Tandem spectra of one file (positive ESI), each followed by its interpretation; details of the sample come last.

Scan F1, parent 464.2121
85.0285 999 C4H5O2+
71.0494 564 C4H7O+
129.0545 499 C6H9O3+
352.3843 71
55.0776 50
Result: Ion C20H34NO11+, likely [M+NH4]+ of C20H30O11; structure open. Estimated probability 0.82. tR 2.1 min.
Candidates for C20H30O11 [M+NH4]+, with the chance of each: crosatoside B, CC1OC(OC2C(OCCc3ccc(O)cc3)OC(CO)C(O)C2O)C(O)C(O)C1O, p=0.30; CC1OC(OCC2OC(Oc3ccc(CCO)cc3)C(O)C(O)C2O)C(O)C(O)C1O, p=0.17; COc1cc(C)ccc1OC1OC(COC2OC(C)C(O)C(O)C2O)C(O)C(O)C1O, p=0.13; Cistanoside G, CC1OC(OCCc2ccc(O)cc2)C(O)C(OC2OC(CO)C(O)C(O)C2O)C1O, p=0.06; CC1OC(Oc2ccc(CCO)cc2)C(O)C(OC2OC(CO)C(O)C(O)C2O)C1O, p=0.04; other, p=0.30

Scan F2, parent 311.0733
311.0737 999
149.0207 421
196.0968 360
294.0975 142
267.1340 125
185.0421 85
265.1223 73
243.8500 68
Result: Tentatively Cc1occc(=O)c1OC1OC(CO)C(O)C(O)C1O or a related isomer (C12H16O8, [M+Na]+). tR 0.5 min.

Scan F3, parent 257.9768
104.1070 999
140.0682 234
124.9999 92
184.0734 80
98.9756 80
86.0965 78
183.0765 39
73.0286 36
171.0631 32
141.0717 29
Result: No confident match or formula. tR 0.2 min.

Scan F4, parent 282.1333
282.1333 999 C14H20NO5+ (precursor)
196.0968 507 C10H14NO3+
87.0441 381 C4H7O2+
178.0862 267 C10H12NO2+
164.0713 37 C9H10NO2+
146.0599 34 C9H8NO+
197.1005 21
Result: [M+H]+ of C14H19NO5; best candidate, uncertain: Sanfetrinem, COC1CCCC2C1=C(C(=O)O)N1C(=O)C(C(C)O)C21. Estimated probability 0.52. tR 0.6 min.
Candidates for C14H19NO5 [M+H]+, with the chance of each: Sanfetrinem, COC1CCCC2C1=C(C(=O)O)N1C(=O)C(C(C)O)C21, p=0.52; COC1CCC2C(=C(C(=O)O)N3C(=O)C(C(C)O)C23)C1, p=0.08; other, p=0.40

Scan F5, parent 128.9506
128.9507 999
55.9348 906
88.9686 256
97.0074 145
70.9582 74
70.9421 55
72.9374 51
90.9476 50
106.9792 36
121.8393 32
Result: Reads as inorganic or metal-containing ion. Estimated probability 0.80. tR 1.1 min.

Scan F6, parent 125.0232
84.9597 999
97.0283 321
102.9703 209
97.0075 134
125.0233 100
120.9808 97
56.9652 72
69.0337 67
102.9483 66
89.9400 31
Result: Tentative composition C6H5O3+. Some main peaks are unassigned, so the spectrum may be mixed. tR 0.7 min.

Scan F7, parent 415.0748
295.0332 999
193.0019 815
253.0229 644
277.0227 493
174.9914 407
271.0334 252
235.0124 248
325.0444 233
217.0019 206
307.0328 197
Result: Mass differences fit C6H10O5 to 253.0229, C6H12O6 to 235.0124. tR 0.3 min.

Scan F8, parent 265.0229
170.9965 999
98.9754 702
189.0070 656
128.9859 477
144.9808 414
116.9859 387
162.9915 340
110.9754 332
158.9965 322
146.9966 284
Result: Probably not a sample metabolite as such: calcium adduct ion, CaC7H13O8+. Estimated probability 0.97. tR 0.3 min.

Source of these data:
Sample origin: Mus musculus
Instrument: Q Exactive
Study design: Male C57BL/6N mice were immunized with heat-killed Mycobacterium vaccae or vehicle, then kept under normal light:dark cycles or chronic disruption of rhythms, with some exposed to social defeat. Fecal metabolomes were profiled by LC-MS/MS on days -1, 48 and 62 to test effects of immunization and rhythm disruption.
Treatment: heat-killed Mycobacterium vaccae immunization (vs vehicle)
Strain: C57BL/6N
Time: day -1
Method: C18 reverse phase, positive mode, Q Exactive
Latitude and longitude as deposited: 40.10 N, 107.25 W
Material: feces
Setting: chronic disruption of rhythms
Social defeat: SHC
Project: ONR Primary - Stool
